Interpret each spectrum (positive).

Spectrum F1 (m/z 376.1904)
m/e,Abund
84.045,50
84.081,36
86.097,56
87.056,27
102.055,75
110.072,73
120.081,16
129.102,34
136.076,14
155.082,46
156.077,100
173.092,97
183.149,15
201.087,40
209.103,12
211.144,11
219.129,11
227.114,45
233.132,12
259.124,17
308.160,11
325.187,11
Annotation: By mass alone: 173.092 C7H13N2O3+, 156.077 C6H10N3O2+, 155.082 C7H11N2O2+, 136.076 C8H10NO+, 129.102 C6H13N2O+, 120.081 C8H10N+, 110.072 C5H8N3+, 102.055 C4H8NO2+, 87.056 C3H7N2O+, 86.097 C5H12N+. Commonly read as 120.081 (phenylalanine immonium), 110.072 (histidine immonium), 86.097 (leucine or isoleucine immonium), though other structures fit. Retention 2.8 min.

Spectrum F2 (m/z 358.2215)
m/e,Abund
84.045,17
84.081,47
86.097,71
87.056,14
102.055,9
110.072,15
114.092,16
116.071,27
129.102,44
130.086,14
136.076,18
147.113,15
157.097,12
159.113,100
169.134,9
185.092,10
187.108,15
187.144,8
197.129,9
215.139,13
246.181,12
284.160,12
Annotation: By mass alone: 169.134 C9H17N2O+, 159.113 C7H15N2O2+, 157.097 C7H13N2O2+, 147.113 C6H15N2O2+, 136.076 C8H10NO+, 130.086 C6H12NO2+, 129.102 C6H13N2O+, 116.071 C5H10NO2+, 114.092 C6H12NO+, 110.072 C5H8N3+, 102.055 C4H8NO2+, 87.056 C3H7N2O+, 86.097 C5H12N+. Commonly read as 136.076 (tyrosine immonium), 86.097 (leucine or isoleucine immonium), though other structures fit. Retention 2.6 min.

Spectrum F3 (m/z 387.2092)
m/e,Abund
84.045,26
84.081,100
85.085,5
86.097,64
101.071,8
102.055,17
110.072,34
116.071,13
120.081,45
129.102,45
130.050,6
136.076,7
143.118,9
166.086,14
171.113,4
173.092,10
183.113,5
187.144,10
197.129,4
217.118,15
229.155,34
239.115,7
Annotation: By mass alone: 173.092 C7H13N2O3+, 143.118 C7H15N2O+, 136.076 C8H10NO+, 130.050 C5H8NO3+, 129.102 C6H13N2O+, 120.081 C8H10N+, 116.071 C5H10NO2+, 110.072 C5H8N3+, 102.055 C4H8NO2+, 101.071 C4H9N2O+. Commonly read as 120.081 (phenylalanine immonium), 110.072 (histidine immonium), though other structures fit. Retention 2.9 min.

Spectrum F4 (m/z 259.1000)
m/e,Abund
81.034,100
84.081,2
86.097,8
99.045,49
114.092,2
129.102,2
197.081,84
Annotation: By mass alone: 99.045 C5H7O2+. Retention 2.8 min.

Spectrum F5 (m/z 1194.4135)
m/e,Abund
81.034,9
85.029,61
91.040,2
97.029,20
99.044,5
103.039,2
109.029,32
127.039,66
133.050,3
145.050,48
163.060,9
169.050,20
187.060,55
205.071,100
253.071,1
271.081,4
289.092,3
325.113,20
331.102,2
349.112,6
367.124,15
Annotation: By mass alone: 169.050 C8H9O4+, 163.060 C6H11O5+, 145.050 C6H9O4+, 127.039 C6H7O3+, 109.029 C6H5O2+, 97.029 C5H5O2+. Retention 2.4 min.

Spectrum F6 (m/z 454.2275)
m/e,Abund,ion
84.045,2,C4H6NO+
84.081,6,C5H10N+
86.097,3,C5H12N+
110.072,2,C5H8N3+
120.081,2,C8H10N+
129.102,4,C6H13N2O+
136.076,1,C8H10NO+
226.080,8,C7H13N3NaO4+
252.095,4,C9H15N3NaO4+
270.106,27,C9H17N3NaO5+
282.142,3,
293.158,3,C12H22N4NaO3+
304.126,2,
337.185,12,C14H26N4NaO4+
339.164,7,C13H24N4NaO5+
353.181,1,C14H26N4NaO5+
365.180,5,C15H26N4NaO5+
375.163,3,
383.190,34,C15H28N4NaO6+
410.201,6,C16H29N5NaO6+
436.218,2,C18H31N5NaO6+
454.227,100,C18H33N5NaO7+ precursor
Annotation: Ion C18H33N5NaO7+, likely [M+Na]+ of C18H33N5O7; structure open. This ion alone may not settle the call. Estimated probability 0.76. Retention 2.2 min.

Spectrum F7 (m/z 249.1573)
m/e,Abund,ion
84.045,1,C4H6NO+
84.081,2,C5H10N+
86.097,11,C5H12N+
90.038,1,
110.072,3,
116.071,1,C5H10NO2+
118.033,1,
120.081,1,C8H10N+
129.102,1,C6H13N2O+
136.076,1,C8H10NO+
156.077,1,
156.113,1,
158.093,1,
171.059,1,
175.119,6,
183.149,3,C10H19N2O+
199.181,2,
204.105,1,
231.113,2,
232.099,1,
233.982,1,
249.157,100,C12H22N2NaO2+ precursor
Annotation: Ion C12H22N2NaO2+, likely [M+Na]+ of C12H22N2O2; structure open. This ion alone may not settle the call. Estimated probability 0.82. Retention 2.6 min.

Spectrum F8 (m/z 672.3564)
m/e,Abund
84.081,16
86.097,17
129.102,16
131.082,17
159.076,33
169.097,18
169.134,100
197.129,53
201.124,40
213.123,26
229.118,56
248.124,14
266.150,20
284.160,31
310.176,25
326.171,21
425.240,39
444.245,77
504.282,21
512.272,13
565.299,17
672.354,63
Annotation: By mass alone: 169.134 C9H17N2O+, 169.097 C8H13N2O2+, 159.076 C6H11N2O3+, 131.082 C5H11N2O2+, 129.102 C6H13N2O+, 84.081 C5H10N+. Commonly read as 84.081 (lysine or pipecolate immonium), though other structures fit. Retention 2.6 min.

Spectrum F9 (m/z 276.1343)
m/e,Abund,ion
84.045,3,
84.081,15,C5H10N+
86.097,15,C5H12N+
88.040,6,C3H6NO2+
110.072,4,
116.071,2,
120.081,5,C8H10N+
129.102,12,C6H13N2O+
130.065,21,C9H8N+
132.081,29,C9H10N+
136.076,8,C8H10NO+
142.065,2,
144.081,56,C10H10N+
159.092,100,C10H11N2+
160.076,3,
170.060,25,C11H8NO+
173.129,2,
175.119,4,
217.097,3,
259.108,73,C14H15N2O3+
274.188,3,
276.131,5,
Annotation: Tentatively tryptophylalanine, CC(NC(=O)C(N)Cc1c[nH]c2ccccc12)C(=O)O or a related isomer (C14H17N3O3, [M+H]+). Estimated probability 0.63. Retention 2.7 min.
Chance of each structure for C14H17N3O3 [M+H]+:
- tryptophylalanine, CC(NC(=O)C(N)Cc1c[nH]c2ccccc12)C(=O)O, p=0.63
- Alanyl-tryptophan, CC(N)C(=O)NC(Cc1c[nH]c2ccccc12)C(=O)O, p=0.04
- none of these, p=0.33

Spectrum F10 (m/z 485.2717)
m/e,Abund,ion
84.045,10,C4H6NO+
84.081,15,C5H10N+
86.097,89,C5H12N+
98.061,4,C5H8NO+
101.071,7,C4H9N2O+
102.056,4,C4H8NO2+
110.072,6,C5H8N3+
120.081,4,C8H10N+
129.102,14,C6H13N2O+
131.118,38,C6H15N2O+
136.076,4,C8H10NO+
141.102,21,C7H13N2O+
155.082,7,C7H11N2O2+
169.097,20,C8H13N2O2+
173.092,100,C7H13N2O3+
187.108,6,C8H15N2O3+
208.096,9,C11H14NO3+
225.124,23,C11H17N2O3+
242.150,83,C11H20N3O3+
244.129,55,C10H18N3O4+
313.187,51,C14H25N4O4+
485.270,7,C21H37N6O7+ precursor
Annotation: Ion formula probably C21H37N6O7+. The call may need more than this one scan. Estimated probability 0.52. Retention 2.6 min.

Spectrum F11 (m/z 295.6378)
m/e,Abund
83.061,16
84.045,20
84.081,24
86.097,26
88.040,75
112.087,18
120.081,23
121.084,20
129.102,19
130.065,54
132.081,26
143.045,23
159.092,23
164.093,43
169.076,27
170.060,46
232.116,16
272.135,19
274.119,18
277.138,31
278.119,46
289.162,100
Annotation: By mass alone: 88.040 C3H6NO2+, 86.097 C5H12N+. Commonly read as 86.097 (leucine or isoleucine immonium), though other structures fit. Retention 2.3 min.

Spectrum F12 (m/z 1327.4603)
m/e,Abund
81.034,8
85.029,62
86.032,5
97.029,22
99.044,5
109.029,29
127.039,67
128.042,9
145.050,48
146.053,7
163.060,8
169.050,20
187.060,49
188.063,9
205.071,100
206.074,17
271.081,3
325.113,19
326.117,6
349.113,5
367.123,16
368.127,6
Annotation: By mass alone: 169.050 C8H9O4+, 163.060 C6H11O5+, 145.050 C6H9O4+, 127.039 C6H7O3+, 109.029 C6H5O2+, 99.044 C5H7O2+, 97.029 C5H5O2+, 81.034 C5H5O+. Retention 2.5 min.

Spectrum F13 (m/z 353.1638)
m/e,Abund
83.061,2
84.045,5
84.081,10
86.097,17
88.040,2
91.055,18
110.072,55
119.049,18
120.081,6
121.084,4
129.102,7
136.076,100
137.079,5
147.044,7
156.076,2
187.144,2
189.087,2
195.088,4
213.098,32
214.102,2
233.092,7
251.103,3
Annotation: By mass alone: 136.076 C8H10NO+, 129.102 C6H13N2O+, 120.081 C8H10N+, 110.072 C5H8N3+, 91.055 C7H7+, 86.097 C5H12N+, 84.081 C5H10N+, 84.045 C4H6NO+. Commonly read as 136.076 (tyrosine immonium), 110.072 (histidine immonium), 91.055 (benzyl or tropylium), though other structures fit. Candidate ion formulas, none certain: C16H25N4O3S+ 0.37. Retention 2.5 min.

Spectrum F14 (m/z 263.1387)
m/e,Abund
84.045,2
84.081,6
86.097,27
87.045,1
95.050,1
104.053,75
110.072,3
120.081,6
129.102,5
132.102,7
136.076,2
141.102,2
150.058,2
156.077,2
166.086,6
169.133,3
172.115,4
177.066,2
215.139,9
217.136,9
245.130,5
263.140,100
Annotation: Ion formula probably C14H19N2O3+. This ion alone may not settle the call. Retention 2.9 min.

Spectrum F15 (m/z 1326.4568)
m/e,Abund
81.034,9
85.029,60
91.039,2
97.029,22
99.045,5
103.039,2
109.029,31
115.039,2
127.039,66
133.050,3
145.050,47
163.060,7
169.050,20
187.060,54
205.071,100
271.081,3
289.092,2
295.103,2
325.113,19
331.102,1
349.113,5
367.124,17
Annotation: By mass alone: 169.050 C8H9O4+, 145.050 C6H9O4+, 127.039 C6H7O3+, 109.029 C6H5O2+, 97.029 C5H5O2+. Retention 2.5 min.

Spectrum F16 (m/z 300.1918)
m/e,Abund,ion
84.045,5,C4H6NO+
84.081,15,C5H10N+
86.097,25,C5H12N+
98.061,2,
110.072,4,
115.087,2,
116.071,8,C5H10NO2+
120.081,3,
129.102,11,C6H13N2O+
130.086,3,
132.102,3,
141.102,50,C7H13N2O+
143.118,2,
147.113,2,
157.134,4,C8H17N2O+
169.097,36,C8H13N2O2+
169.133,2,
175.119,3,
183.149,4,C10H19N2O+
187.108,2,
229.155,100,C11H21N2O3+
300.192,18,C14H26N3O4+ precursor
Annotation: Tentatively Ala-Pro-Ile, CCC(C)C(NC(=O)C1CCCN1C(=O)C(C)N)C(=O)O or a related isomer (C14H25N3O4, [M+H]+). Estimated probability 0.52. Retention 2.7 min.
Chance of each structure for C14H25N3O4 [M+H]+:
- Ala-Pro-Ile, CCC(C)C(NC(=O)C1CCCN1C(=O)C(C)N)C(=O)O, p=0.39
- Ala-Pro-Leu, CC(C)CC(NC(=O)C1CCCN1C(=O)C(C)N)C(=O)O, p=0.18
- none of these, p=0.43

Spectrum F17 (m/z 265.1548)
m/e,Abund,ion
84.081,2,
86.097,6,C5H12N+
103.055,2,
118.087,2,
120.081,100,C8H10N+
129.102,2,
219.149,6,C13H19N2O+
247.144,10,C14H19N2O2+
265.155,29,C14H21N2O3+ precursor
Annotation: Likely Phenylalanylvaline, CC(C)C(NC(=O)C(N)Cc1ccccc1)C(=O)O or a close isomer (C14H20N2O3, [M+H]+). Estimated probability 0.80. Retention 3.0 min.
Chance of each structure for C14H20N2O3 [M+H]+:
- Phenylalanylvaline, CC(C)C(NC(=O)C(N)Cc1ccccc1)C(=O)O, p=0.80
- none of these, p=0.20

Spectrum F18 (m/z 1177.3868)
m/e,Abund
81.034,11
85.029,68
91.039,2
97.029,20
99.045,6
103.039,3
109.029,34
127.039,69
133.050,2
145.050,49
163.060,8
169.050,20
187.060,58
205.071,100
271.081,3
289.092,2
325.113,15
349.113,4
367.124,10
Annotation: By mass alone: 169.050 C8H9O4+, 163.060 C6H11O5+, 145.050 C6H9O4+, 127.039 C6H7O3+, 109.029 C6H5O2+, 99.045 C5H7O2+, 97.029 C5H5O2+. Retention 2.4 min.

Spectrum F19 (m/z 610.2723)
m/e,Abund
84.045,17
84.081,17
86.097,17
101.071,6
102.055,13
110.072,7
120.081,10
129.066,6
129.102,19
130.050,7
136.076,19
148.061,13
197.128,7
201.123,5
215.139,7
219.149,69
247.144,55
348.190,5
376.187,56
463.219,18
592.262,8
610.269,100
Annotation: Precursor loses H2O to 592.262. By mass alone: 148.061 C5H10NO4+, 136.076 C8H10NO+, 130.050 C5H8NO3+, 129.102 C6H13N2O+, 129.066 C5H9N2O2+, 120.081 C8H10N+, 110.072 C5H8N3+, 102.055 C4H8NO2+, 101.071 C4H9N2O+, 86.097 C5H12N+. Commonly read as 136.076 (tyrosine immonium), though other structures fit. Retention 2.8 min.

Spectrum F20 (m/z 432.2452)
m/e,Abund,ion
84.045,10,C4H6NO+
84.081,10,C5H10N+
86.097,100,C5H12N+
100.076,13,C5H10NO+
110.072,12,C5H8N3+
129.102,12,C6H13N2O+
143.118,93,C7H15N2O+
145.097,18,C6H13N2O2+
155.081,37,C7H11N2O2+
159.076,7,C6H11N2O3+
167.081,8,C8H11N2O2+
171.113,31,C8H15N2O2+
173.092,20,C7H13N2O3+
187.144,7,C9H19N2O2+
203.139,10,C9H19N2O3+
212.103,72,C9H14N3O3+
230.114,17,C9H16N3O4+
236.139,12,C12H18N3O2+
260.161,7,C11H22N3O4+
297.192,11,
315.203,50,C14H27N4O4+
343.198,22,C15H27N4O5+
Annotation: Ion C18H34N5O7+, likely [M+H]+ of C18H33N5O7; structure open. Estimated probability 0.82. Retention 2.3 min.

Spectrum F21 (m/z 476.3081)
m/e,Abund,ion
82.066,21,C5H8N+
84.045,18,C4H6NO+
84.081,33,C5H10N+
86.097,100,C5H12N+
104.107,11,C5H14NO+
110.072,17,C5H8N3+
129.102,48,C6H13N2O+
130.050,14,C5H8NO3+
145.097,70,C6H13N2O2+
147.077,10,C5H11N2O3+
157.097,27,C7H13N2O2+
169.097,13,C8H13N2O2+
185.092,32,C8H13N2O3+
187.144,18,C9H19N2O2+
214.119,30,C9H16N3O3+
215.139,11,C10H19N2O3+
232.129,93,C9H18N3O4+
240.134,20,C11H18N3O3+
245.186,13,C12H25N2O3+
258.145,17,C11H20N3O4+
345.213,10,C15H29N4O5+
458.300,24,
Annotation: Ion C21H42N5O7+, likely [M+H]+ of C21H41N5O7; structure open. Estimated probability 0.70. Retention 2.9 min.

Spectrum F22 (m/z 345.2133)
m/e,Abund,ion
84.045,17,C4H6NO+
84.081,41,C5H10N+
86.097,100,C5H12N+
90.055,7,C3H8NO2+
102.055,8,C4H8NO2+
110.072,9,C5H8N3+
115.087,7,C5H11N2O+
116.071,7,C5H10NO2+
118.086,13,C5H12NO2+
120.081,7,C8H10N+
129.102,58,C6H13N2O+
157.097,17,C7H13N2O2+
157.134,50,C8H17N2O+
161.092,22,C6H13N2O3+
182.129,13,C9H16N3O+
183.113,16,C9H15N2O2+
185.128,27,C9H17N2O2+
189.123,25,C8H17N2O3+
203.139,11,C9H19N2O3+
211.143,8,
256.165,11,C12H22N3O3+
327.203,8,C15H27N4O4+
Annotation: Ion C15H29N4O5+, likely [M+H]+ of C15H28N4O5; structure open. Estimated probability 0.88. Retention 2.3 min.

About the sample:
Organism listed for the study: Lingulodinium
Instrument: Q Exactive
Method: positive mode
Material: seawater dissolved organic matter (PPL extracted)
Setting: coastal pier, red tide bloom
Title: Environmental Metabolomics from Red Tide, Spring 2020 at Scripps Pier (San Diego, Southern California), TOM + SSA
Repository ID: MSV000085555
